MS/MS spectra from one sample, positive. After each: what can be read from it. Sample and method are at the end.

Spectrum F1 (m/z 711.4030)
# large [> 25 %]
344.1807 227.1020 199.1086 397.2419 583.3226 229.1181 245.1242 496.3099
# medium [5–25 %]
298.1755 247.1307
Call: No confident match or formula. RT 5.5 min.

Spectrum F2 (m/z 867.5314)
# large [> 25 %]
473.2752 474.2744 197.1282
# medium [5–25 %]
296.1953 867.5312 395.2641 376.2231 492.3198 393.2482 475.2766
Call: C45H71N8O9+; most likely C45H70N8O9 as [M+H]+. No structure assigned. Confidence 0.78. RT 5.5 min.

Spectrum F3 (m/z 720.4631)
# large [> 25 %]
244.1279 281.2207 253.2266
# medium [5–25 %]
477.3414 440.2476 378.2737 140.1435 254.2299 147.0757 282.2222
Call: By mass alone: 147.0757 C5H11N2O3+, 140.1435 C9H18N+. RT 5.5 min.

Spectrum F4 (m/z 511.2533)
# large [> 25 %]
227.1166 255.1131 [C15H15N2O2+]
# medium [5–25 %]
130.0659 [C9H8N+] 283.1075 228.1180 251.1801 [C19H23+] 154.1572 256.1184 140.1425 [C9H18N+] 116.0709 [C5H10NO2+]
Call: C27H35N4O6+; most likely C27H34N4O6 as [M+H]+. No structure assigned. A better scan would help confirm this. Confidence 0.90. RT 5.5 min.

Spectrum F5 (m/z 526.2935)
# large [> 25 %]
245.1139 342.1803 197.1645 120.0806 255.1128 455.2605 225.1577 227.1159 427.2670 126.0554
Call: Not annotated. RT 5.5 min.

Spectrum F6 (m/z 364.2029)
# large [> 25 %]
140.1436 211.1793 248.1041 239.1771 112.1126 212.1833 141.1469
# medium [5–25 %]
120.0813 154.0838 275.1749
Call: By mass alone: 140.1436 C9H18N+, 112.1126 C7H14N+. RT 5.5 min.

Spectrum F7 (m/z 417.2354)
# large [> 25 %]
120.0813 [C8H10N+] 114.0924 [C6H12NO+] 234.1315 216.1214 213.1584 [C11H21N2O2+] 241.1538 195.1120 [C10H15N2O2+]
# medium [5–25 %]
321.1419 [C11H21N4O7+ loss of C7H12] 342.1806 217.1276
Call: Best ion formula, uncertain: C18H33N4O7+. This spectrum alone may not be enough to confirm it. Confidence 0.62. RT 5.6 min.

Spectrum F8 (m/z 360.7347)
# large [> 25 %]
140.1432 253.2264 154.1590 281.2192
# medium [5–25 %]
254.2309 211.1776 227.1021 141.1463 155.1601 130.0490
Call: By mass alone: 154.1590 C10H20N+, 140.1432 C9H18N+. RT 5.5 min.

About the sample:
Instrument: maxis
Preparation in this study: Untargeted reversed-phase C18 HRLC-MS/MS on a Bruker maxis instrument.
Sample metadata: medium: RPMI; run type: medium control
Title: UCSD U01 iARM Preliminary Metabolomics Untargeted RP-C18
Tags: UCSD U01
